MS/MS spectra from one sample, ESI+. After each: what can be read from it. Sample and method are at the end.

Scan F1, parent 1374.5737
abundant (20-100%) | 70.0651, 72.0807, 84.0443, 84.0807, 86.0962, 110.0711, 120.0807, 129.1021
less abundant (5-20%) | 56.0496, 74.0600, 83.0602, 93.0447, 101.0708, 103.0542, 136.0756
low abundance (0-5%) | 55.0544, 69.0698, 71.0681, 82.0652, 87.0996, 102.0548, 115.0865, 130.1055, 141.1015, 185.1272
By mass alone: 120.0807 C8H10N+, 110.0711 C5H8N3+, 86.0962 C5H12N+, 84.0807 C5H10N+, 70.0651 C4H8N+. Commonly read as 120.0807 (phenylalanine immonium), 110.0711 (histidine immonium), 86.0962 (leucine or isoleucine immonium), though other structures fit. tR 5.5 min.

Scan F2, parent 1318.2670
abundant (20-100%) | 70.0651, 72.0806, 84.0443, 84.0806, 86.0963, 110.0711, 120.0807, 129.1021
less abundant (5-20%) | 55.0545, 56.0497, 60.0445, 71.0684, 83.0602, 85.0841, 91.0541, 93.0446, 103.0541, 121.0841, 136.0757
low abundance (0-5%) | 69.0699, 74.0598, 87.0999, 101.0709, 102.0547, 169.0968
By mass alone: 120.0807 C8H10N+, 110.0711 C5H8N3+, 86.0963 C5H12N+, 84.0806 C5H10N+, 70.0651 C4H8N+. Commonly read as 120.0807 (phenylalanine immonium), 110.0711 (histidine immonium), 86.0963 (leucine or isoleucine immonium), though other structures fit. tR 5.6 min.

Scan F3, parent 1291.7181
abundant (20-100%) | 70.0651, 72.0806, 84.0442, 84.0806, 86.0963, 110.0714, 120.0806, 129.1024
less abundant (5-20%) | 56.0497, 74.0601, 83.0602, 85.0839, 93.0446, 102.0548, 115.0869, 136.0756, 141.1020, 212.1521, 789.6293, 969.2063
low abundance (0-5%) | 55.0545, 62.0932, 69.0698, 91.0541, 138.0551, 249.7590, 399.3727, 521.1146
By mass alone: 120.0806 C8H10N+, 110.0714 C5H8N3+, 86.0963 C5H12N+, 84.0806 C5H10N+, 70.0651 C4H8N+. Commonly read as 120.0806 (phenylalanine immonium), 110.0714 (histidine immonium), 86.0963 (leucine or isoleucine immonium), though other structures fit. tR 5.6 min.

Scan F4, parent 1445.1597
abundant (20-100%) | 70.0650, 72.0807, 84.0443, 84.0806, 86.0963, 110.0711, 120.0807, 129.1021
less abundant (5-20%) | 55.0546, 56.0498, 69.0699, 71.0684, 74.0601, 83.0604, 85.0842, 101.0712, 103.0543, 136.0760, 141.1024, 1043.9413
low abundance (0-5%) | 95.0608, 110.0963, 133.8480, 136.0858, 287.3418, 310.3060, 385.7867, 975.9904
By mass alone: 120.0807 C8H10N+, 110.0711 C5H8N3+, 86.0963 C5H12N+, 84.0806 C5H10N+, 70.0650 C4H8N+. Commonly read as 120.0807 (phenylalanine immonium), 110.0711 (histidine immonium), 86.0963 (leucine or isoleucine immonium), though other structures fit. tR 5.6 min.

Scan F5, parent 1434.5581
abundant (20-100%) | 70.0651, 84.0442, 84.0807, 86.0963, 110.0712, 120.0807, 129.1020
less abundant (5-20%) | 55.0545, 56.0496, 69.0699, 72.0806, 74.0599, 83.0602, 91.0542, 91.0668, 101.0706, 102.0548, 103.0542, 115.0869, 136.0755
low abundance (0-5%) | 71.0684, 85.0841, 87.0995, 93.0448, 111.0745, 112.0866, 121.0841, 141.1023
By mass alone: 120.0807 C8H10N+, 110.0712 C5H8N3+, 86.0963 C5H12N+, 84.0807 C5H10N+, 70.0651 C4H8N+. Commonly read as 120.0807 (phenylalanine immonium), 110.0712 (histidine immonium), 86.0963 (leucine or isoleucine immonium), though other structures fit. tR 5.6 min.

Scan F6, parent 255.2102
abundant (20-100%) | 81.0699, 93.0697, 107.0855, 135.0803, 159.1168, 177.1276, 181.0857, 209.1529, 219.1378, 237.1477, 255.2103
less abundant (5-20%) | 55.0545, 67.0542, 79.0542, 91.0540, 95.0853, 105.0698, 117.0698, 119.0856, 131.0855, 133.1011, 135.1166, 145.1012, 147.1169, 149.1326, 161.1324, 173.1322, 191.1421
Ion formula probably C19H27+. Possibly formed in the source. tR 5.6 min.

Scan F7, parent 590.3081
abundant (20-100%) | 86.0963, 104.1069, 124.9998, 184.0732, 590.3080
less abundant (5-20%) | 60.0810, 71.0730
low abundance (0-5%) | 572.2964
Main product ions: 184.0732 C5H15NO4P+, 104.1069 C5H14NO+, 86.0963 C5H12N+. Ion formula probably C28H49NO10P+. tR 5.7 min.

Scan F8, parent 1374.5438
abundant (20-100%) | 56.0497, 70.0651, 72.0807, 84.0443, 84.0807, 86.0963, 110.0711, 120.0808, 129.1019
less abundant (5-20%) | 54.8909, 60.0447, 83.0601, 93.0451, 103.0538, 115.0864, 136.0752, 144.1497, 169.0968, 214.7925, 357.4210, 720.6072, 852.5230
By mass alone: 120.0808 C8H10N+, 110.0711 C5H8N3+, 86.0963 C5H12N+, 84.0807 C5H10N+, 70.0651 C4H8N+. Commonly read as 120.0808 (phenylalanine immonium), 110.0711 (histidine immonium), 86.0963 (leucine or isoleucine immonium), though other structures fit. tR 5.7 min.

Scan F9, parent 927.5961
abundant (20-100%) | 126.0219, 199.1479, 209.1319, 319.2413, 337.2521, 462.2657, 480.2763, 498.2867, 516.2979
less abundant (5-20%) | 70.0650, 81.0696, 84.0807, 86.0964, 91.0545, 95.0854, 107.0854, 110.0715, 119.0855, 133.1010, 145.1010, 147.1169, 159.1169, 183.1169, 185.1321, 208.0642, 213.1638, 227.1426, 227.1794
By mass alone: 159.1169 C12H15+, 147.1169 C11H15+, 107.0854 C8H11+, 84.0807 C5H10N+, 70.0650 C4H8N+. tR 5.8 min.

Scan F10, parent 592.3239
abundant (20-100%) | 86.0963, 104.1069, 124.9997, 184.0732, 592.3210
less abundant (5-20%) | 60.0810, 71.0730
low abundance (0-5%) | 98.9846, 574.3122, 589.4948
Main product ions: 184.0732 C5H15NO4P+, 104.1069 C5H14NO+, 86.0963 C5H12N+. [M+H]+ of C28H50NO10P; a weak lead is 2-(prostaglandin H2)-glycero-3-phosphocholine, CCCCCC(O)C=CC1C2CC(OO2)C1CC=CCCCC(=O)OC(CO)COP(=O)([O-])OCC[N+](C)(C)C or something close to it. tR 5.8 min.
Possible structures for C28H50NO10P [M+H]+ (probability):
  16% 2-(prostaglandin H2)-glycero-3-phosphocholine, CCCCCC(O)C=CC1C2CC(OO2)C1CC=CCCCC(=O)OC(CO)COP(=O)([O-])OCC[N+](C)(C)C
  12% 2-(prostaglandin E2)-glycero-3-phosphocholine, CCCCCC(O)C=CC1C(O)CC(=O)C1CC=CCCCC(=O)OC(CO)COP(=O)([O-])OCC[N+](C)(C)C
  72% not listed

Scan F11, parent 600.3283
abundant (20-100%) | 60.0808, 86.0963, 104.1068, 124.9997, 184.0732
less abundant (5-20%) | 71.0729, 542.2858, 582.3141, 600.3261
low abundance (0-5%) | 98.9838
Likely formula C30H50NO9P ([M+H]+, ion C30H51NO9P+). tR 5.9 min.

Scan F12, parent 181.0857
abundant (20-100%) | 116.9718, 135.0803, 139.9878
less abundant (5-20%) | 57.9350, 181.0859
Precursor loses CH2O2 to 135.0803. Ion formula probably C10H13O3+. Some main peaks are unassigned, so the spectrum may be mixed. tR 5.9 min.

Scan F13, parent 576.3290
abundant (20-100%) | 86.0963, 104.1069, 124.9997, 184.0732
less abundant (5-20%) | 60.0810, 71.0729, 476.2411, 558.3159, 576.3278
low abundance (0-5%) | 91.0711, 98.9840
Likely formula C28H50NO9P ([M+H]+, ion C28H51NO9P+). tR 5.9 min.

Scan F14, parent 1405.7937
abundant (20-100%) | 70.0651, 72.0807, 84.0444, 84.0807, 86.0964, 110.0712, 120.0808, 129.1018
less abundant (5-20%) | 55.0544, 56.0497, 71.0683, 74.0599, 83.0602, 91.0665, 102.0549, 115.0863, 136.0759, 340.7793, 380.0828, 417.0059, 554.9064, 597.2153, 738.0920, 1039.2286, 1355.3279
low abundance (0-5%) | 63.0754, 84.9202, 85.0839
By mass alone: 120.0808 C8H10N+, 110.0712 C5H8N3+, 86.0964 C5H12N+, 84.0807 C5H10N+, 70.0651 C4H8N+. Commonly read as 120.0808 (phenylalanine immonium), 110.0712 (histidine immonium), 86.0964 (leucine or isoleucine immonium), though other structures fit. tR 5.9 min.

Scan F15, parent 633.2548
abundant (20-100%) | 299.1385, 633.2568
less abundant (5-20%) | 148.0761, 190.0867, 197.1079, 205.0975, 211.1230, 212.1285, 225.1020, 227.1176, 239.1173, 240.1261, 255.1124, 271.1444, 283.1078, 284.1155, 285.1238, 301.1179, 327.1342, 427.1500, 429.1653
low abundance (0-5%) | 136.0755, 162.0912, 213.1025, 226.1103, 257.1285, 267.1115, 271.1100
Ion formula probably C33H37N4O9+. This spectrum alone may not be enough to confirm it. tR 6.0 min.

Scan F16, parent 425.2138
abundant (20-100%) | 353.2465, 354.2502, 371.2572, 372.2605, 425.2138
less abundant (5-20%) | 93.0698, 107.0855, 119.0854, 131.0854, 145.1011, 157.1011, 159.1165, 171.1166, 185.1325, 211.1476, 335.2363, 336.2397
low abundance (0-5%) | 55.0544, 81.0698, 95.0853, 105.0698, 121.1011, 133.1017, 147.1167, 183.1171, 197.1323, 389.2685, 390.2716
Composition C20H34NaO8+; not identified further. Another ion of the same compound would help confirm this. Some main peaks are unassigned, so the spectrum may be mixed. tR 6.1 min.

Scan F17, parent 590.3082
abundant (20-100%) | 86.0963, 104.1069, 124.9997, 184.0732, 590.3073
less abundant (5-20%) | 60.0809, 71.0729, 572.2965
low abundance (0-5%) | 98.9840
Assigned ions: 184.0732 C5H15NO4P+, 104.1069 C5H14NO+. Ion formula probably C28H49NO10P+. tR 6.1 min.

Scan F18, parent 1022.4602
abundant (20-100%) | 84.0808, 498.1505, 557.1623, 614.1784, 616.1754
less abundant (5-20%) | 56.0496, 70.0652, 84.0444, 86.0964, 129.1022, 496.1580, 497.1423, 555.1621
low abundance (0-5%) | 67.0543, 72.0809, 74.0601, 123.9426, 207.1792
By mass alone: 129.1022 C6H13N2O+, 86.0964 C5H12N+, 84.0808 C5H10N+, 84.0444 C4H6NO+, 70.0652 C4H8N+. Commonly read as 84.0808 (lysine or pipecolate immonium), 70.0652 (proline immonium), though other structures fit. tR 6.2 min.

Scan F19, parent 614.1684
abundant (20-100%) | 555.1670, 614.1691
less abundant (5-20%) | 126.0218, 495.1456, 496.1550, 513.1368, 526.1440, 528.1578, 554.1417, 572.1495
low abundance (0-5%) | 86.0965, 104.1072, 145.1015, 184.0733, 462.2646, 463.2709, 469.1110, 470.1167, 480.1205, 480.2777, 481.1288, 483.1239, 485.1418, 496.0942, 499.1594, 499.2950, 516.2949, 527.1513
By mass alone: 145.1015 C11H13+, 104.1072 C5H14NO+, 86.0965 C5H12N+. tR 6.2 min.

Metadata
Organism: Mus musculus
Acquired on: Q Exactive
Sample metadata: material: blood serum; extract: 70% methanol
Project: BAAT knockout mouse metabolome
MassIVE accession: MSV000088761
